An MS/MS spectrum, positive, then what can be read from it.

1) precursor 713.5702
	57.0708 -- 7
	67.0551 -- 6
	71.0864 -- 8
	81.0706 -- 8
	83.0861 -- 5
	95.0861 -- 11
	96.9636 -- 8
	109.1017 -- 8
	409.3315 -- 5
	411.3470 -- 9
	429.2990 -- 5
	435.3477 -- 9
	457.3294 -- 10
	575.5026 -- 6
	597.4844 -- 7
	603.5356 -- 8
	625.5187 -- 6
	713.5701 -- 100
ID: Best ion formula, uncertain: C43H78NaO6+. Retention 15.6 min. Collision energy 27.5.
Annotated peaks: 57.0708 C4H9+; 67.0551 C5H7+; 71.0864 C5H11+; 81.0706 C6H9+; 83.0861 C6H11+; 95.0861 C7H11+; 109.1017 C8H13+; 409.3315 C23H46NaO4+; 411.3470 C23H48NaO4+; 429.2990 C25H42NaO4+; 575.5026 C35H68NaO4+; 625.5187 C39H70NaO4+; 713.5701 C43H78NaO6+ (precursor)

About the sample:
Species: Homo sapiens
Instrument: Thermo Q Exactive Orbitrap
Study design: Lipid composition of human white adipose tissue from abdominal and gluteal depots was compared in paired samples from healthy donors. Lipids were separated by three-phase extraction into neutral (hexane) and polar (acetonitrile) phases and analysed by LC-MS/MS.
Sample: material: adipose tissue; clinical group: healthy; extract: hexane phase (neutral lipids); extraction phase: HEX; chromatography: Reversed phase; Thermo Accucore C18 (150 x 2.1mm,2.6um)
Study: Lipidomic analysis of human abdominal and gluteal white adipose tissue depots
